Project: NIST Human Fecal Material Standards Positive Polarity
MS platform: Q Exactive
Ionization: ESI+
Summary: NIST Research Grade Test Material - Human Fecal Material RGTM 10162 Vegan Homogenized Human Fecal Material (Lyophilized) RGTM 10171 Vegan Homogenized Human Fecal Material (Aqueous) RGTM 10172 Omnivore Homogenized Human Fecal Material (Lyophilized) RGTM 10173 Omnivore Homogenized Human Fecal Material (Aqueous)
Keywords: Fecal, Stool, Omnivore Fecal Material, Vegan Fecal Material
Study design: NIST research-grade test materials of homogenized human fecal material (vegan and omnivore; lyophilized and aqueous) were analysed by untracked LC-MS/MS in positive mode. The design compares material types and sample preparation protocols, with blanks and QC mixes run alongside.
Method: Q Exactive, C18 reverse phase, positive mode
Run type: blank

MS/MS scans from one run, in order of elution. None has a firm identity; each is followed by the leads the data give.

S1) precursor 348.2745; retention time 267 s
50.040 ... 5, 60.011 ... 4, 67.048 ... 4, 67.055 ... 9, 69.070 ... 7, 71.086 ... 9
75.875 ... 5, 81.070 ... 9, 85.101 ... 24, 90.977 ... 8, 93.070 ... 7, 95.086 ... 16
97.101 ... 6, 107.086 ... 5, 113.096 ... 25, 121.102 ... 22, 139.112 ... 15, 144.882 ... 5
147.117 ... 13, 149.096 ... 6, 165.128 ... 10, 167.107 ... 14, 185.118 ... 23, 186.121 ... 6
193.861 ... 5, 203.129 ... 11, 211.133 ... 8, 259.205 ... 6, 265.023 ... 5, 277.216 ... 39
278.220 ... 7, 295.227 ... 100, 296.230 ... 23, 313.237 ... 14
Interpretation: A weak lead: FA 18:1;O3, C18H34O5, [M+NH4]+.
Assigned peaks: m/z 67.055 C5H7+; m/z 69.070 C5H9+; m/z 71.086 C5H11+; m/z 81.070 C6H9+; m/z 85.101 C6H13+; m/z 93.070 C7H9+; m/z 95.086 C7H11+; m/z 97.101 C7H13+; m/z 107.086 C8H11+; m/z 113.096 C7H13O+; m/z 121.102 C9H13+; m/z 139.112 C9H15O+; m/z 147.117 C11H15+; m/z 149.096 C10H13O+; m/z 165.128 C11H17O+; m/z 167.107 C10H15O2+; m/z 185.118 C10H17O3+; m/z 203.129 C10H19O4+; m/z 259.205 C18H27O+ loss of H11NO4; m/z 277.216 C18H29O2+ loss of H9NO3; m/z 295.227 C18H31O3+ loss of 2 H2O + NH3; m/z 313.237 C18H33O4+ loss of H2O + NH3

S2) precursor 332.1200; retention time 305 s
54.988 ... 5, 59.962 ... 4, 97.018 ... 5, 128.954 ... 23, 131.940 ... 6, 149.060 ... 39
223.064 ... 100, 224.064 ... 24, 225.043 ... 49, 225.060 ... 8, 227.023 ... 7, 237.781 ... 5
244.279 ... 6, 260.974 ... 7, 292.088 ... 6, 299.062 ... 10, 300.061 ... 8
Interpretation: Likely siloxane background ion.

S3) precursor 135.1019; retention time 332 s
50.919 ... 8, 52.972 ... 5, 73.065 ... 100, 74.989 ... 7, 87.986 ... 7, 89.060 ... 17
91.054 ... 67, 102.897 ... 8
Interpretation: Likely 2-(2-Ethoxyethoxy)ethanol, CCOCCOCCO (C6H14O3, [M+H]+). Class: Organooxygen compounds.
Structure candidates for C6H14O3 [M+H]+, most likely first: 2-(2-Ethoxyethoxy)ethanol, CCOCCOCCO, p=81%; none of these, p=19%
Assigned peaks: m/z 73.065 C4H9O+ (*CCOCC); m/z 89.060 C4H9O2+ loss of C2H6O

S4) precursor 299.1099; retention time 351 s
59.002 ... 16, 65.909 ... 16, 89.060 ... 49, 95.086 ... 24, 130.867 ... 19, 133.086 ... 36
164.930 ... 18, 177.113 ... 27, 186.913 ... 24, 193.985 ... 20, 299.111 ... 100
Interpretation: Best ion formula, uncertain: C12H20NaO7+. This spectrum alone may not be enough to confirm it.
Structure candidates for C12H20O7 [M+Na]+, most likely first: Triethyl citrate, CCOC(=O)CC(O)(CC(=O)OCC)C(=O)OCC, p=44%; none of these, p=56%
Assigned peaks: m/z 89.060 C4H9O2+; m/z 95.086 C7H11+; m/z 133.086 C6H13O3+; m/z 177.113 C8H17O4+; m/z 299.111 C12H20NaO7+ precursor

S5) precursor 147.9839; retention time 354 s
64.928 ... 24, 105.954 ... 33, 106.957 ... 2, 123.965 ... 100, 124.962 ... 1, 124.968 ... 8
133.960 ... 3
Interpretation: Likely inorganic or metal-containing ion.

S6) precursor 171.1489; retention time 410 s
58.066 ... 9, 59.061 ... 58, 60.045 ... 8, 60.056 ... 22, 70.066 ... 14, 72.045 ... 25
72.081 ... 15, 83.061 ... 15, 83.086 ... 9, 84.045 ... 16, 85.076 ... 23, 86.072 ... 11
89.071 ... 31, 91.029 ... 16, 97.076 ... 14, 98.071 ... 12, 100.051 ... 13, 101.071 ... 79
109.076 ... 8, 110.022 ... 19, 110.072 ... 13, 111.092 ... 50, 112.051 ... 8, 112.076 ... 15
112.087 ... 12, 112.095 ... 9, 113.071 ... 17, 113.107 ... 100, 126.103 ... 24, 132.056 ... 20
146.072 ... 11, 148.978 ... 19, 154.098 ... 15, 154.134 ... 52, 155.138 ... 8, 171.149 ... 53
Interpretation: Likely formula C9H18N2O ([M+H]+, ion C9H19N2O+).
Assigned peaks: m/z 58.066 C3H8N+; m/z 59.061 C2H7N2+; m/z 60.045 C2H6NO+; m/z 70.066 C4H8N+; m/z 72.045 C3H6NO+ loss of C6H13N; m/z 72.081 C4H10N+ loss of C5H9NO; m/z 83.061 C4H7N2+ loss of C5H12O; m/z 83.086 C6H11+ loss of C3H8N2O; m/z 84.045 C4H6NO+ loss of C5H13N; m/z 85.076 C4H9N2+ loss of C5H10O; m/z 89.071 C3H9N2O+ loss of C6H10; m/z 97.076 C5H9N2+ loss of C4H10O; m/z 101.071 C4H9N2O+ loss of C5H10; m/z 109.076 C6H9N2+ loss of C3H10O; m/z 111.092 C6H11N2+ loss of C3H8O; m/z 112.076 C6H10NO+ loss of C3H9N; m/z 113.071 C5H9N2O+ loss of C4H10; m/z 113.107 C6H13N2+ loss of C3H6O; m/z 171.149 C9H19N2O+ precursor

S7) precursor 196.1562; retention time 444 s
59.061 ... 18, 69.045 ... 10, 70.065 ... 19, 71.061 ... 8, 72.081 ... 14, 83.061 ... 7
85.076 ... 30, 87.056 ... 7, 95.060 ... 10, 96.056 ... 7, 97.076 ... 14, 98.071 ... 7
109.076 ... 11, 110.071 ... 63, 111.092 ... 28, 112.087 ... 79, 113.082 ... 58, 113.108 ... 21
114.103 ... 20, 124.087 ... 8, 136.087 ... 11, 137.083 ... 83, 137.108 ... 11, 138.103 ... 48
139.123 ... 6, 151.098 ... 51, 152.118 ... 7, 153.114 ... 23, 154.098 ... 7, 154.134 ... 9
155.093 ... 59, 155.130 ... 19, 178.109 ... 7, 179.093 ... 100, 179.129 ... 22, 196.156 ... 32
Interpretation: Best ion formula, uncertain: C9H18N5+.
Assigned peaks: m/z 59.061 C2H7N2+; m/z 69.045 C3H5N2+; m/z 70.065 C4H8N+; m/z 71.061 C3H7N2+; m/z 72.081 C4H10N+; m/z 83.061 C4H7N2+; m/z 85.076 C4H9N2+; m/z 95.060 C5H7N2+; m/z 96.056 C4H6N3+; m/z 97.076 C5H9N2+ loss of C4H9N3; m/z 98.071 C4H8N3+ loss of C5H10N2; m/z 109.076 C6H9N2+ loss of C3H9N3; m/z 110.071 C5H8N3+ loss of C4H10N2; m/z 111.092 C6H11N2+ loss of C3H7N3; m/z 112.087 C5H10N3+ loss of C4H8N2; m/z 113.082 C4H9N4+ loss of C5H9N; m/z 113.108 C6H13N2+ loss of C3H5N3; m/z 114.103 C5H12N3+ loss of C4H6N2; m/z 124.087 C6H10N3+ loss of C3H8N2; m/z 136.087 C7H10N3+ loss of C2H8N2; m/z 137.083 C6H9N4+ loss of C3H9N; m/z 137.108 C8H13N2+ loss of CH5N3; m/z 138.103 C7H12N3+ loss of C2H6N2; m/z 139.123 C8H15N2+ loss of CH3N3; m/z 151.098 C7H11N4+ loss of C2H7N; m/z 152.118 C8H14N3+ loss of CH4N2; m/z 153.114 C7H13N4+ loss of C2H5N; m/z 154.134 C8H16N3+ loss of CH2N2; m/z 155.130 C7H15N4+ loss of C2H3N; m/z 179.129 C9H15N4+ loss of NH3; m/z 196.156 C9H18N5+ precursor

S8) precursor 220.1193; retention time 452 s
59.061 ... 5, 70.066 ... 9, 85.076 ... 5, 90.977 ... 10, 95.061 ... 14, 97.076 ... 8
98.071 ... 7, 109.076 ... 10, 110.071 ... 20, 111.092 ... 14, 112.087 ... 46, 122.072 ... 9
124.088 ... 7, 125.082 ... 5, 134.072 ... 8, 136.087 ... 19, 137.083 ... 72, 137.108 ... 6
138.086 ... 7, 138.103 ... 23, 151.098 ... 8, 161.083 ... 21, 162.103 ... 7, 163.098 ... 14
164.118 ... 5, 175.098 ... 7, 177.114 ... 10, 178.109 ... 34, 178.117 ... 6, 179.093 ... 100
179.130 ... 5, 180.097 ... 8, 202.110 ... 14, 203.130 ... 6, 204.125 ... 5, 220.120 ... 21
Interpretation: Best ion formula, uncertain: C10H14N5O+.
Assigned peaks: m/z 59.061 C2H7N2+; m/z 70.066 C4H8N+; m/z 85.076 C4H9N2+; m/z 95.061 C5H7N2+; m/z 97.076 C5H9N2+; m/z 98.071 C4H8N3+; m/z 109.076 C6H9N2+; m/z 110.071 C5H8N3+; m/z 111.092 C6H11N2+; m/z 112.087 C5H10N3+; m/z 122.072 C6H8N3+ loss of C4H6N2O; m/z 124.088 C6H10N3+ loss of C4H4N2O; m/z 125.082 C5H9N4+ loss of C5H5NO; m/z 134.072 C7H8N3+ loss of C3H6N2O; m/z 136.087 C7H10N3+ loss of C3H4N2O; m/z 137.083 C6H9N4+ loss of C4H5NO; m/z 137.108 C8H13N2+ loss of C2HN3O; m/z 138.103 C7H12N3+ loss of C3H2N2O; m/z 151.098 C7H11N4+ loss of C3H3NO; m/z 161.083 C8H9N4+ loss of C2H5NO; m/z 162.103 C9H12N3+ loss of CH2N2O; m/z 163.098 C8H11N4+ loss of C2H3NO; m/z 164.118 C9H14N3+ loss of CN2O; m/z 175.098 C9H11N4+ loss of CH3NO; m/z 178.109 C8H12N5+ loss of C2H2O; m/z 179.093 C8H11N4O+ loss of C2H3N; m/z 202.110 C10H12N5+ loss of H2O; m/z 220.120 C10H14N5O+ precursor

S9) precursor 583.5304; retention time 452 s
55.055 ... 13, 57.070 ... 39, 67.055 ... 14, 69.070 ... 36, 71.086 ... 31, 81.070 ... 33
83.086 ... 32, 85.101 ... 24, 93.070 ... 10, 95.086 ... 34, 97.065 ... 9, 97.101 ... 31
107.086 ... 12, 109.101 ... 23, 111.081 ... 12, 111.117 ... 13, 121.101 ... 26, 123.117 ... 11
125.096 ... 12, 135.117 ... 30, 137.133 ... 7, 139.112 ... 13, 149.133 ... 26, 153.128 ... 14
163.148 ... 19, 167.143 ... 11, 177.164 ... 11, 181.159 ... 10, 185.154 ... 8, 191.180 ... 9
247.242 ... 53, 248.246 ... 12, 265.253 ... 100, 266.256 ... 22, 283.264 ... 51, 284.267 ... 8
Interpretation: Best ion formula, uncertain: C36H71O5+.
Assigned peaks: m/z 55.055 C4H7+; m/z 57.070 C4H9+; m/z 67.055 C5H7+; m/z 69.070 C5H9+; m/z 71.086 C5H11+; m/z 81.070 C6H9+; m/z 83.086 C6H11+; m/z 85.101 C6H13+; m/z 93.070 C7H9+; m/z 95.086 C7H11+; m/z 97.065 C6H9O+; m/z 97.101 C7H13+; m/z 107.086 C8H11+; m/z 109.101 C8H13+; m/z 111.081 C7H11O+; m/z 111.117 C8H15+; m/z 121.101 C9H13+; m/z 123.117 C9H15+; m/z 125.096 C8H13O+; m/z 135.117 C10H15+; m/z 137.133 C10H17+; m/z 139.112 C9H15O+; m/z 149.133 C11H17+; m/z 153.128 C10H17O+; m/z 163.148 C12H19+; m/z 167.143 C11H19O+; m/z 177.164 C13H21+; m/z 181.159 C12H21O+; m/z 185.154 C11H21O2+; m/z 191.180 C14H23+; m/z 247.242 C18H31+; m/z 265.253 C18H33O+; m/z 283.264 C18H35O2+

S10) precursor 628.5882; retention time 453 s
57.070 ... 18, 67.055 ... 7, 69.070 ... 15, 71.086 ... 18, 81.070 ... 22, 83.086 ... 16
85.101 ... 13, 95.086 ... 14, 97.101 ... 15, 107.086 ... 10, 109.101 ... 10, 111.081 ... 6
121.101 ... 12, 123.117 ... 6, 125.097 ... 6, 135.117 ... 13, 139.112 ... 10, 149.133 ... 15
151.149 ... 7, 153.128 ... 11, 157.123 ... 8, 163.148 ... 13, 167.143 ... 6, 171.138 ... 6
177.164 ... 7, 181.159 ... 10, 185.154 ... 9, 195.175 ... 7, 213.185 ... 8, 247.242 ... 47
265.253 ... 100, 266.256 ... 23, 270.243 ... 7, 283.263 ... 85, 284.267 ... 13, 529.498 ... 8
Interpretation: [M+NH4]+ of C38H74O5; a weak lead is (18-ethoxy-18-oxooctadecan-7-yl) 12-hydroxyoctadecanoate, CCCCCCC(O)CCCCCCCCCCC(=O)OC(CCCCCC)CCCCCCCCCCC(=O)OCC or something close to it.
Structure candidates for C38H74O5 [M+NH4]+, most likely first: (18-ethoxy-18-oxooctadecan-7-yl) 12-hydroxyoctadecanoate, CCCCCCC(O)CCCCCCCCCCC(=O)OC(CCCCCC)CCCCCCCCCCC(=O)OCC, p=22%; none of these, p=78%
Assigned peaks: m/z 57.070 C4H9+; m/z 67.055 C5H7+; m/z 69.070 C5H9+; m/z 71.086 C5H11+; m/z 81.070 C6H9+; m/z 83.086 C6H11+; m/z 85.101 C6H13+; m/z 95.086 C7H11+; m/z 97.101 C7H13+; m/z 107.086 C8H11+; m/z 109.101 C8H13+; m/z 111.081 C7H11O+; m/z 121.101 C9H13+; m/z 123.117 C9H15+; m/z 125.097 C8H13O+; m/z 135.117 C10H15+; m/z 139.112 C9H15O+; m/z 149.133 C11H17+; m/z 151.149 C11H19+; m/z 153.128 C10H17O+; m/z 157.123 C9H17O2+; m/z 163.148 C12H19+; m/z 167.143 C11H19O+; m/z 171.138 C10H19O2+; m/z 177.164 C13H21+; m/z 181.159 C12H21O+; m/z 185.154 C11H21O2+; m/z 195.175 C13H23O+; m/z 213.185 C13H25O2+; m/z 247.242 C18H31+; m/z 265.253 C18H33O+; m/z 270.243 C16H32NO2+; m/z 283.263 C18H35O2+; m/z 529.498 C36H65O2+ loss of C2H13NO3

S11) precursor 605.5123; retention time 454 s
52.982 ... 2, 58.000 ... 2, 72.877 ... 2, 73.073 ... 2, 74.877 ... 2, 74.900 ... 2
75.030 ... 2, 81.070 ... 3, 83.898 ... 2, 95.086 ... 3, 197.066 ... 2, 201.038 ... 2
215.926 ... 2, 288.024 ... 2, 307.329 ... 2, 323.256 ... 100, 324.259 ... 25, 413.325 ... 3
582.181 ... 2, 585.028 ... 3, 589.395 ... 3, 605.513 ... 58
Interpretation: Best ion formula, uncertain: C36H70NaO5+. Another ion of the same compound would help confirm this.
Assigned peaks: m/z 323.256 C18H36NaO3+; m/z 605.513 C36H70NaO5+ precursor

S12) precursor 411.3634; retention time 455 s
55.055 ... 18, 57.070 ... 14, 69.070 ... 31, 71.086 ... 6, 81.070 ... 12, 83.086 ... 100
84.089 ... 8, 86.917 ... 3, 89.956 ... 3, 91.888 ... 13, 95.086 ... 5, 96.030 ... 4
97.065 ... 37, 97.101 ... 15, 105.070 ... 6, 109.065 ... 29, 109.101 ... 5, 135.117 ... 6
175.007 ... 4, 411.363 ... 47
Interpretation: [M+H]+ of C29H46O; best candidate, uncertain: Stigmasta-4,22-dien-3-one, CCC(C=CC(C)C1CCC2C3CCC4=CC(=O)CCC4(C)C3CCC12C)C(C)C.
Structure candidates for C29H46O [M+H]+, most likely first: Stigmasta-4,22-dien-3-one, CCC(C=CC(C)C1CCC2C3CCC4=CC(=O)CCC4(C)C3CCC12C)C(C)C, p=58%; none of these, p=42%
Assigned peaks: m/z 55.055 C4H7+; m/z 57.070 C4H9+; m/z 69.070 C5H9+; m/z 71.086 C5H11+; m/z 81.070 C6H9+; m/z 83.086 C6H11+; m/z 95.086 C7H11+; m/z 97.065 C6H9O+; m/z 97.101 C7H13+; m/z 105.070 C8H9+; m/z 109.065 C7H9O+; m/z 109.101 C8H13+; m/z 135.117 C10H15+; m/z 411.363 C29H47O+ precursor

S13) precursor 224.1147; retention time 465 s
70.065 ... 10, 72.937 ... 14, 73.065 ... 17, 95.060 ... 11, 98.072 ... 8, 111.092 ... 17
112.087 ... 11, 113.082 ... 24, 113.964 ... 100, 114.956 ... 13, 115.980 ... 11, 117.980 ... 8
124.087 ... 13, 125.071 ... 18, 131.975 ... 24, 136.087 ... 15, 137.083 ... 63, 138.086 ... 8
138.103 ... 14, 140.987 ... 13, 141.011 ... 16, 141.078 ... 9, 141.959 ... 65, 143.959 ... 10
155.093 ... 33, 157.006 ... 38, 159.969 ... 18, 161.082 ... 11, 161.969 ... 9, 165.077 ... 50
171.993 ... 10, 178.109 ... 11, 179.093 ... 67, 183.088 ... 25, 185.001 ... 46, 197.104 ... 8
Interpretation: Best ion formula, uncertain: C9H14N5O2+. Another ion of the same compound would help confirm this.
Assigned peaks: m/z 70.065 C4H8N+; m/z 73.065 C4H9O+; m/z 95.060 C5H7N2+; m/z 98.072 C4H8N3+; m/z 111.092 C6H11N2+; m/z 112.087 C5H10N3+; m/z 113.082 C4H9N4+; m/z 124.087 C6H10N3+; m/z 125.071 C6H9N2O+ loss of C3H5N3O; m/z 136.087 C7H10N3+ loss of C2H4N2O2; m/z 137.083 C6H9N4+ loss of C3H5NO2; m/z 138.103 C7H12N3+ loss of C2H2N2O2; m/z 141.078 C5H9N4O+ loss of C4H5NO; m/z 155.093 C6H11N4O+ loss of C3H3NO; m/z 161.082 C8H9N4+ loss of CH5NO2; m/z 165.077 C7H9N4O+ loss of C2H5NO; m/z 178.109 C8H12N5+ loss of CH2O2; m/z 179.093 C8H11N4O+ loss of CH3NO; m/z 183.088 C7H11N4O2+ loss of C2H3N; m/z 197.104 C8H13N4O2+ loss of HCN

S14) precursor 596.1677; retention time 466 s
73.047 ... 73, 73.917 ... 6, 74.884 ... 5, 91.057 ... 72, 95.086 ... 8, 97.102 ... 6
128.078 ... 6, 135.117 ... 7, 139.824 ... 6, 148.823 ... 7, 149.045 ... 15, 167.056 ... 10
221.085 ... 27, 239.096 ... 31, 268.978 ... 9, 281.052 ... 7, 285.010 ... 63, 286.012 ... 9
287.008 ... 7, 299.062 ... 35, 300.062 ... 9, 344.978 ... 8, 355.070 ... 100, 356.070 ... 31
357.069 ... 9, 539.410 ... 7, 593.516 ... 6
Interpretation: Likely siloxane background ion.

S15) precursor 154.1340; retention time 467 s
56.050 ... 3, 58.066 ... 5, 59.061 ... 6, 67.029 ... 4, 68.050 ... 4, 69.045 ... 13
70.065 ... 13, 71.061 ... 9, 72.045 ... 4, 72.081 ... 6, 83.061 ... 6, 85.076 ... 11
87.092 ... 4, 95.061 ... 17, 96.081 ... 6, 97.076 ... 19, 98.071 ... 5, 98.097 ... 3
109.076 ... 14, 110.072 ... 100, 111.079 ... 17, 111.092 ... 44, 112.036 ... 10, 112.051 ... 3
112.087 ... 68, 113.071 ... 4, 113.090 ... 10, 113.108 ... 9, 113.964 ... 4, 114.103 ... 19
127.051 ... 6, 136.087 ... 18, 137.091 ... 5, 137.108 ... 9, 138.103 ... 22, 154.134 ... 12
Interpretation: Likely formula C8H15N3 ([M+H]+, ion C8H16N3+).
Assigned peaks: m/z 58.066 C3H8N+ loss of C5H8N2; m/z 59.061 C2H7N2+ loss of C6H9N; m/z 67.029 C3H3N2+ loss of C5H13N; m/z 68.050 C4H6N+ loss of C4H10N2; m/z 69.045 C3H5N2+ loss of C5H11N; m/z 70.065 C4H8N+ loss of C4H8N2; m/z 71.061 C3H7N2+ loss of C5H9N; m/z 72.081 C4H10N+ loss of C4H6N2; m/z 83.061 C4H7N2+ loss of C4H9N; m/z 85.076 C4H9N2+ loss of C4H7N; m/z 95.061 C5H7N2+ loss of C3H9N; m/z 96.081 C6H10N+ loss of C2H6N2; m/z 97.076 C5H9N2+ loss of C3H7N; m/z 98.071 C4H8N3+ loss of C4H8; m/z 109.076 C6H9N2+ loss of C2H7N; m/z 110.072 C5H8N3+ loss of C3H8; m/z 111.092 C6H11N2+ loss of C2H5N; m/z 112.087 C5H10N3+ loss of C3H6; m/z 113.108 C6H13N2+ loss of C2H3N; m/z 114.103 C5H12N3+ loss of C3H4; m/z 137.108 C8H13N2+ loss of NH3; m/z 138.103 C7H12N3+ loss of CH4; m/z 154.134 C8H16N3+ precursor

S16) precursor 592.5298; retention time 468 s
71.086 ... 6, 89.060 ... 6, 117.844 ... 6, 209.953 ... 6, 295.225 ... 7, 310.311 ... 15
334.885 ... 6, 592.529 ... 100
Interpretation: Best ion formula, uncertain: C37H70NO4+. This scan alone may not settle the call.
Assigned peaks: m/z 71.086 C5H11+; m/z 310.311 C20H40NO+; m/z 592.529 C37H70NO4+ precursor
